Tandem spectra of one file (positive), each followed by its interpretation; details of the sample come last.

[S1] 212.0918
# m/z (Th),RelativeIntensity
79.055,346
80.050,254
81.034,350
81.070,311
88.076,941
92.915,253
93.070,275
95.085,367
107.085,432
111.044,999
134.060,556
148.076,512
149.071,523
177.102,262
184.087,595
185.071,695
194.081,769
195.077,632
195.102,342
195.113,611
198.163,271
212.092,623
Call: Tentative formulas, best first: C10H14NO4+, score 0.87. Top candidate: [M+H]+ of C10H13NO4. If C10H14NO4+: assigned ions: 194.081 C10H12NO3+, 148.076 C9H10NO+, 134.060 C8H8NO+, 111.044 C6H7O2+, 107.085 C8H11+, 95.085 C7H11+, 93.070 C7H9+, 88.076 C4H10NO+, 81.070 C6H9+, 81.034 C5H5O+, 80.050 C5H6N+, 79.055 C6H7+. Mass differences fit H2O to 194.081, CH2O2 + H2O to 148.076, C5H8O4 to 80.050. It comes off at 2.0 min.

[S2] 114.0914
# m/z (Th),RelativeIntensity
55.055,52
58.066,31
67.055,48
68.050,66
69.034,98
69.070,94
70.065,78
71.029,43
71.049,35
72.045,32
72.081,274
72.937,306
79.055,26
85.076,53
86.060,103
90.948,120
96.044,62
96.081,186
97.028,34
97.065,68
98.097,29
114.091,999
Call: C6H12NO+; most likely C6H11NO as [M+H]+. No structure assigned. It comes off at 2.0 min.
Chance of each structure for C6H11NO [M+H]+: Caprolactam, OC1=NCCCCC1, p=0.13 | 3-iminohexan-2-one, CCCC(=N)C(C)=O, p=0.05 | other, p=0.82
Peak formulas, by exact mass: 55.055 C4H7+ loss of C2H5NO | 58.066 C3H8N+ loss of C3H4O | 67.055 C5H7+ loss of CH5NO | 68.050 C4H6N+ loss of C2H6O | 69.034 C4H5O+ loss of C2H7N | 69.070 C5H9+ loss of CH3NO | 70.065 C4H8N+ loss of C2H4O | 71.049 C4H7O+ loss of C2H5N | 72.045 C3H6NO+ loss of C3H6 | 72.081 C4H10N+ loss of C2H2O | 79.055 C6H7+ loss of H2O + NH3 | 86.060 C4H8NO+ loss of C2H4 | 96.081 C6H10N+ loss of H2O | 97.065 C6H9O+ loss of NH3 | 114.091 precursor

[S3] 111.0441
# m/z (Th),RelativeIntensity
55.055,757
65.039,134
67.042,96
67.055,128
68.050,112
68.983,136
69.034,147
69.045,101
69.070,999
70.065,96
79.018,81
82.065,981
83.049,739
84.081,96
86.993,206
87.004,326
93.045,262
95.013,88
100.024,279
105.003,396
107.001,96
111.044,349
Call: C6H7O2+; most likely C6H6O2 as [M+H]+. No structure assigned. It comes off at 2.0 min.

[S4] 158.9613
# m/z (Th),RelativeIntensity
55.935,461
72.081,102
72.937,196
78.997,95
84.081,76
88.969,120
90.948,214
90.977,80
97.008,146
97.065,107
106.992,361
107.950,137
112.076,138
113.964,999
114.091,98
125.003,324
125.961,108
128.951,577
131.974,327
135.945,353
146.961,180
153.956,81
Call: Reads as inorganic or metal-containing ion. It comes off at 2.1 min.

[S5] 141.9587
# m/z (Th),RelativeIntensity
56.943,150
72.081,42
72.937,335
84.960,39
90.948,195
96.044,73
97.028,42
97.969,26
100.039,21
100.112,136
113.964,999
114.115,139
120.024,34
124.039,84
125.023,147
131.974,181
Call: Reads as inorganic or metal-containing ion. It comes off at 2.1 min.

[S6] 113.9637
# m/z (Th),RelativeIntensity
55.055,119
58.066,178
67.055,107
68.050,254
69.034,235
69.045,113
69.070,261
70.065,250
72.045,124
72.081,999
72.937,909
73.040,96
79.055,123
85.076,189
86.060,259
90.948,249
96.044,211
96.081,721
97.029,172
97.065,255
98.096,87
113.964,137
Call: Reads as iron adduct ion (FeC2H4NO+). This scan alone may not settle the call. It comes off at 2.1 min.

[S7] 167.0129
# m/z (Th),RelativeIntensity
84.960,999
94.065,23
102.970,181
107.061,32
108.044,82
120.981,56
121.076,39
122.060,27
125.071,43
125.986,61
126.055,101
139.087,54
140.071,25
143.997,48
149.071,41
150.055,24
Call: Reads as calcium adduct ion (CaC5H7N2O2+). It comes off at 2.1 min.

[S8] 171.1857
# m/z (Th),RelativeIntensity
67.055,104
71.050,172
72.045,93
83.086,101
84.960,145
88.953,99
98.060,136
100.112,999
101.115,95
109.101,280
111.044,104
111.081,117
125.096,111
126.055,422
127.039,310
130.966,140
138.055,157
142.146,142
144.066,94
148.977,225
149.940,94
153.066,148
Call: C10H23N2+; most likely C10H22N2 as [M+H]+. No structure assigned. Some main peaks are unassigned, so the spectrum may be mixed. It comes off at 2.1 min.

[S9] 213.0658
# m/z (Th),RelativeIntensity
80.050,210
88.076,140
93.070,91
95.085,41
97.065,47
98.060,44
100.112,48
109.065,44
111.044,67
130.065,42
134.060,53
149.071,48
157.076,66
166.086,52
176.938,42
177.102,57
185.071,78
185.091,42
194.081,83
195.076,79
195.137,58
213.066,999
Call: Tentative composition C12H9N2O2+. It comes off at 2.1 min.

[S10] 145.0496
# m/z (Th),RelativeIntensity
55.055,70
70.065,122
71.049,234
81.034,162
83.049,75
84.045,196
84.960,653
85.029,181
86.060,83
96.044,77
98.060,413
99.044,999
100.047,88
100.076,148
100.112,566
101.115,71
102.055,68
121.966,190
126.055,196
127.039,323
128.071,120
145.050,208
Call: Mass differences fit H2O to 127.039, CH2O2 to 99.044, C2H4O2 to 85.029, C2H2O3 to 71.049. By mass alone: 127.039 C6H7O3+, 99.044 C5H7O2+, 96.044 C5H6NO+, 85.029 C4H5O2+, 84.045 C4H6NO+, 83.049 C5H7O+, 81.034 C5H5O+, 71.049 C4H7O+, 55.055 C4H7+. Possible markers: 84.045 (glutamate or glutamine fragment). It comes off at 2.2 min.

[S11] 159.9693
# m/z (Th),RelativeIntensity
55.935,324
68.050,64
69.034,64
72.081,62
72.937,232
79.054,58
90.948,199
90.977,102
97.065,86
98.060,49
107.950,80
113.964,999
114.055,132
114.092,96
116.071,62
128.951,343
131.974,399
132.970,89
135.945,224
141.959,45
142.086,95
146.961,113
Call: Reads as inorganic or metal-containing ion. It comes off at 2.2 min.

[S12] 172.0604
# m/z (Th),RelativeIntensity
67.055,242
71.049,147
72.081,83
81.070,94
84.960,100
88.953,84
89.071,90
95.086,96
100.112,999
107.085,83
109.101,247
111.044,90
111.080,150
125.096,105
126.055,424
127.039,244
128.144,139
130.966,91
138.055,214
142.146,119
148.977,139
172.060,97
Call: Composition C7H10NO4+; not identified further. Another ion of the same compound would help confirm this. Some main peaks are unassigned, so the spectrum may be mixed. It comes off at 2.2 min.

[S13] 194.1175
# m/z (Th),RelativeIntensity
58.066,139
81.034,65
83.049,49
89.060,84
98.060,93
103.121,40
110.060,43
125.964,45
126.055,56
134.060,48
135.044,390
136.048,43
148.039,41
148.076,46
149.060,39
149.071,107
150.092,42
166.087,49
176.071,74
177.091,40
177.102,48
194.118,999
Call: C11H16NO2+; most likely C11H15NO2 as [M+H]+. No structure assigned. It comes off at 2.3 min.
Peak formulas, by exact mass: 58.066 C3H8N+ loss of C8H8O2 | 81.034 C5H5O+ loss of C6H11NO | 83.049 C5H7O+ loss of C6H9NO | 98.060 C5H8NO+ loss of C6H8O | 110.060 C6H8NO+ loss of C5H8O | 126.055 C6H8NO2+ loss of C5H8 | 134.060 C8H8NO+ loss of C3H8O | 135.044 C8H7O2+ loss of C3H9N | 148.076 C9H10NO+ loss of C2H6O | 149.060 C9H9O2+ loss of C2H7N | 150.092 C9H12NO+ loss of C2H4O | 166.087 C9H12NO2+ loss of C2H4 | 177.091 C11H13O2+ loss of NH3 | 194.118 precursor

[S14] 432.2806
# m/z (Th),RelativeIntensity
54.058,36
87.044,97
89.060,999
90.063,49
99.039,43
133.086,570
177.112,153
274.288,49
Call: [M+NH4]+ of C18H38O10; best candidate, uncertain: Nonaethylene glycol, OCCOCCOCCOCCOCCOCCOCCOCCOCCO. Class: Organooxygen compounds. It comes off at 2.3 min.
Chance of each structure for C18H38O10 [M+NH4]+: Nonaethylene glycol, OCCOCCOCCOCCOCCOCCOCCOCCOCCO, p=0.64 | other, p=0.36
Peak formulas, by exact mass: 87.044 C4H7O2+ | 89.060 C4H9O2+ | 133.086 C6H13O3+ | 177.112 C8H17O4+

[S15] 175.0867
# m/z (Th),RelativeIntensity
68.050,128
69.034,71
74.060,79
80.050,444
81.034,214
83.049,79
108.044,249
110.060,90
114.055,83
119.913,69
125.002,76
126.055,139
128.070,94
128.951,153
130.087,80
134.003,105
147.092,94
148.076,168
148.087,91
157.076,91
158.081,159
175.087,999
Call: C10H11N2O+; most likely C10H10N2O as [M+H]+. No structure assigned. It comes off at 2.4 min.

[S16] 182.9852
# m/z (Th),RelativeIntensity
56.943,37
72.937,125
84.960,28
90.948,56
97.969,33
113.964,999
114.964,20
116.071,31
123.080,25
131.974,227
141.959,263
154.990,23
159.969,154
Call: Reads as inorganic or metal-containing ion. It comes off at 2.4 min.

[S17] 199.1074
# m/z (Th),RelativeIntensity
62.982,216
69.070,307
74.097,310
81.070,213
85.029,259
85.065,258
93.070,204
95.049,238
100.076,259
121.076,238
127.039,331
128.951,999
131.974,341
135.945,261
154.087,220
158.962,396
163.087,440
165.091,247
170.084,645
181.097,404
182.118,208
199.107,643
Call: Tentative composition C9H15N2O3+. This scan alone may not settle the call. It comes off at 2.4 min.
Chance of each structure for C9H14N2O3 [M+H]+: Metharbital, CCC1(CC)C(=O)NC(=O)N(C)C1=O, p=0.19 | other, p=0.81
Peak formulas, by exact mass: 69.070 C5H9+ loss of C4H6N2O3 | 74.097 C4H12N+ loss of C5H3NO3 | 81.070 C6H9+ loss of C3H6N2O3 | 85.029 C4H5O2+ loss of C5H10N2O | 85.065 C5H9O+ loss of C4H6N2O2 | 93.070 C7H9+ loss of C2H6N2O3 | 95.049 C6H7O+ loss of C3H8N2O2 | 100.076 C5H10NO+ loss of C4H5NO2 | 121.076 C7H9N2+ loss of C2H6O3 | 127.039 C6H7O3+ loss of C3H8N2 | 154.087 C8H12NO2+ loss of CH3NO | 163.087 C9H11N2O+ loss of 2 H2O | 181.097 C9H13N2O2+ loss of H2O | 199.107 precursor

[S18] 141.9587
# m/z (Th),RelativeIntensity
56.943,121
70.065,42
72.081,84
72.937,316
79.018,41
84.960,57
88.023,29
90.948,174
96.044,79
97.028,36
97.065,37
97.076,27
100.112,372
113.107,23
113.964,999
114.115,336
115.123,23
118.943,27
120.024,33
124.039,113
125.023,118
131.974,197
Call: Reads as inorganic or metal-containing ion. It comes off at 2.4 min.

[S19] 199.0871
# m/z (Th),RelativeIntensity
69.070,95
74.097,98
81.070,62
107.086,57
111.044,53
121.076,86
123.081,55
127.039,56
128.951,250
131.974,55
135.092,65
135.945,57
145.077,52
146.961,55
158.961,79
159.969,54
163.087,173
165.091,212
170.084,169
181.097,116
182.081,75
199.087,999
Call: Tentative composition C12H11N2O+. This scan alone may not settle the call. It comes off at 2.5 min.

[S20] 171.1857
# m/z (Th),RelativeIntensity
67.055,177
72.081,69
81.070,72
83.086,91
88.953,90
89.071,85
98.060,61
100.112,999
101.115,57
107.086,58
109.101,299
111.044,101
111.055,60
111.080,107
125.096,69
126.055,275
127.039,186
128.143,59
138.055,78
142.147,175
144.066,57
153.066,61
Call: C10H23N2+; most likely C10H22N2 as [M+H]+. No structure assigned. It comes off at 2.5 min.
Peak formulas, by exact mass: 67.055 C5H7+ loss of C5H16N2 | 72.081 C4H10N+ loss of C6H13N | 81.070 C6H9+ loss of C4H14N2 | 83.086 C6H11+ loss of C4H12N2 | 100.112 C6H14N+ loss of C4H9N | 128.143 C8H18N+ loss of C2H5N

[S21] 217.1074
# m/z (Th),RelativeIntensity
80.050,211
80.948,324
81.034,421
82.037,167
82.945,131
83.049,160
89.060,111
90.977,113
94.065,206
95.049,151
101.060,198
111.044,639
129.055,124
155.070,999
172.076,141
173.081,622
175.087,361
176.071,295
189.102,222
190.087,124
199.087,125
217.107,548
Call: Tentative composition C10H17O5+. This scan alone may not settle the call. It comes off at 2.5 min.
Peak formulas, by exact mass: 81.034 C5H5O+ loss of C5H12O4 | 83.049 C5H7O+ loss of C5H10O4 | 89.060 C4H9O2+ loss of C6H8O3 | 95.049 C6H7O+ loss of C4H10O4 | 101.060 C5H9O2+ loss of C5H8O3 | 111.044 C6H7O2+ loss of C4H10O3 | 129.055 C6H9O3+ loss of C4H8O2 | 155.070 C8H11O3+ loss of C2H6O2 | 173.081 C8H13O4+ loss of C2H4O | 217.107 precursor

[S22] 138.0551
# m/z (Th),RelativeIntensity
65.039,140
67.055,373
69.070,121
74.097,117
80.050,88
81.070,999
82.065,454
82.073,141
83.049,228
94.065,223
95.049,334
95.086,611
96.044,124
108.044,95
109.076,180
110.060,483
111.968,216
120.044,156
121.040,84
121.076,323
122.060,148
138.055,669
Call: Composition C7H8NO2+; not identified further. It comes off at 2.5 min.

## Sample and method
Instrument: Q Exactive
Method: solvent blank
Run type: blank
Keywords: Human milk, Breastmilk
Accession: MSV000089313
